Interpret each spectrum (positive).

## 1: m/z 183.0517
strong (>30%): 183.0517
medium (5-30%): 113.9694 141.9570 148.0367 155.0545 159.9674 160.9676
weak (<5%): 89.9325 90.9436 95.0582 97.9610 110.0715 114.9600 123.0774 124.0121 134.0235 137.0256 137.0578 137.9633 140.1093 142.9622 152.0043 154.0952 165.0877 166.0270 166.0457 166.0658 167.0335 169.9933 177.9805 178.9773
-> Ion formula probably C6H7N4O3+. A better scan would help confirm this. Observed at 0.5 min.

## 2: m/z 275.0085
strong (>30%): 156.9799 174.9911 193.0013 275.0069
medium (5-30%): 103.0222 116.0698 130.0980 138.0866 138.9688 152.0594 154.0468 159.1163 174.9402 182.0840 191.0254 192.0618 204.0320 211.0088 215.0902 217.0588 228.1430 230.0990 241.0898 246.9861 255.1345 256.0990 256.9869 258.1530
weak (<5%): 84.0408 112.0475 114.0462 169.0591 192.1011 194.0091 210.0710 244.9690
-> Likely metal adduct ion. A better scan would help confirm this. Confidence 0.71. Observed at 0.4 min.

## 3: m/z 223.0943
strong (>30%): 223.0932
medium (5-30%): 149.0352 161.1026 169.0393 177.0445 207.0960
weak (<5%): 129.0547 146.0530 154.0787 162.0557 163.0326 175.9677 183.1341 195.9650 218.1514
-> The ion is C10H16NaO4+. A better scan would help confirm this. Observed at 2.1 min.

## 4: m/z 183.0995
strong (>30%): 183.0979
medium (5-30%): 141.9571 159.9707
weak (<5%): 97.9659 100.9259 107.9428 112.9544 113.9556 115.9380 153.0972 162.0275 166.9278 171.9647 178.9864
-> Likely inorganic or metal-containing ion. Confidence 0.80. Observed at 1.4 min.

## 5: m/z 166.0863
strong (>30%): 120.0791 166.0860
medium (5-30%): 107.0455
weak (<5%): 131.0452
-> Likely Phenylalanine, NC(Cc1ccccc1)C(=O)O (C9H11NO2, [M+H]+). Class: Carboxylic acids and derivatives. A better scan would help confirm this. Confidence 0.86. Observed at 0.6 min.
Fragment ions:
  120.0791: C8H10N+ phenylalanine immonium
  166.0860: precursor
Structure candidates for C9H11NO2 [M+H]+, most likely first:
  Phenylalanine, NC(Cc1ccccc1)C(=O)O, p=0.86
  not listed, p=0.14

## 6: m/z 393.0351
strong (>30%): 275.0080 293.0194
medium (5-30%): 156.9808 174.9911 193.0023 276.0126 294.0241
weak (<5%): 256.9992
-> Likely metal adduct ion. Confidence 0.52. Observed at 0.4 min.

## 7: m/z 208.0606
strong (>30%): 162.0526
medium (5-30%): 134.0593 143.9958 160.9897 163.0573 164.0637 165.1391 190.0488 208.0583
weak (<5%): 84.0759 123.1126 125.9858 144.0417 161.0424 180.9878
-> C10H10NO4+; most likely C10H9NO4 as [M+H]+. No structure assigned. A better scan would help confirm this. Confidence 0.92. Observed at 2.1 min.
Fragment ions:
  134.0593: C8H8NO+ (loss of C2H2O3)
  162.0526: C9H8NO2+ (loss of CH2O2)
  190.0488: C10H8NO3+ (loss of H2O)
  208.0583: precursor

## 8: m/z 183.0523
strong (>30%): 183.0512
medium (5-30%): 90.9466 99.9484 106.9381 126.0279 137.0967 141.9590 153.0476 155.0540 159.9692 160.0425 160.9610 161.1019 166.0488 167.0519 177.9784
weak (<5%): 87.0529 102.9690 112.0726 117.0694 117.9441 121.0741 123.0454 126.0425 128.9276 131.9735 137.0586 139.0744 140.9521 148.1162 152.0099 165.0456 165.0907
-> Ion formula probably C6H7N4O3+. A better scan would help confirm this. Observed at 0.4 min.

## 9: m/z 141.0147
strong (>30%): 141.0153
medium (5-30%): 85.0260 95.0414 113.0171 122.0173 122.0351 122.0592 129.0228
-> Ion formula probably C4H6NaO4+. This ion alone may not settle the call. Observed at 0.4 min.

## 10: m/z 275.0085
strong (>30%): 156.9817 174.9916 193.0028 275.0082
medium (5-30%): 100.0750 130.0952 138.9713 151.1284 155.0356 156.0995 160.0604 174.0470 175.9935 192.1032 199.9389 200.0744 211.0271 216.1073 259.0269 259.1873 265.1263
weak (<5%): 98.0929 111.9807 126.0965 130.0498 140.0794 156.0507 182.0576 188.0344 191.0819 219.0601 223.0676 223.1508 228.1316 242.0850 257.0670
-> Likely metal adduct ion. Confidence 0.73. Observed at 0.4 min.

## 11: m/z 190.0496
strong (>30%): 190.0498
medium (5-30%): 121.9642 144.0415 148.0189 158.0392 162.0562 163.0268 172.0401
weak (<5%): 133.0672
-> The ion is C10H8NO3+. A better scan would help confirm this. Observed at 2.0 min.

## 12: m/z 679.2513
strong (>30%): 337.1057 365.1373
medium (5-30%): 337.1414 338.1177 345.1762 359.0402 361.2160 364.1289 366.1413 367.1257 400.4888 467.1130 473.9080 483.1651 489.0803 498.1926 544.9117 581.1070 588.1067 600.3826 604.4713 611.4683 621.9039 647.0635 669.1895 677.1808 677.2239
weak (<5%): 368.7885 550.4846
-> Candidate ion formulas, none certain: C40H39O10+, score 0.17. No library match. Observed at 0.9 min.

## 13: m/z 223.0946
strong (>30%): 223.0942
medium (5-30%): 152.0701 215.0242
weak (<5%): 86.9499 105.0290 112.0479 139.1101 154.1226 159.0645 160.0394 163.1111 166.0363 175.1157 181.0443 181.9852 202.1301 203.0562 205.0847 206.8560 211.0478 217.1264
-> Ion formula probably C10H16NaO4+. A better scan would help confirm this. Observed at 2.1 min.

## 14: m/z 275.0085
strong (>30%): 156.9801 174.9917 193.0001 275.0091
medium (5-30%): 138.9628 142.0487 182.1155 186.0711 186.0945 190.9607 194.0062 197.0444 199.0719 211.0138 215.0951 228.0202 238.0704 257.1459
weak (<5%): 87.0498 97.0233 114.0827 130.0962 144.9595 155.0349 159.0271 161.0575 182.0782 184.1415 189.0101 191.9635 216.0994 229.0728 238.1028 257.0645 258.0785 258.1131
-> Likely metal adduct ion. A better scan would help confirm this. Confidence 0.71. Observed at 0.4 min.

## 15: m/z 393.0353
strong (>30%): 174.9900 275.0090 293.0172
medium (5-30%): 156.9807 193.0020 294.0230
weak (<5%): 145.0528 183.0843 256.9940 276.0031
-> Likely metal adduct ion. Confidence 0.52. Observed at 0.4 min.

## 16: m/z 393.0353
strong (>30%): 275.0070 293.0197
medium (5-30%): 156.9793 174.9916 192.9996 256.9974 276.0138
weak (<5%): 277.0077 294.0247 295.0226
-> Likely metal adduct ion. Confidence 0.52. Observed at 0.4 min.

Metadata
Species: Homo sapiens
Instrument: maXis
Material: feces
Clinical group: healthy
Title: DrugMetabolism
Tags: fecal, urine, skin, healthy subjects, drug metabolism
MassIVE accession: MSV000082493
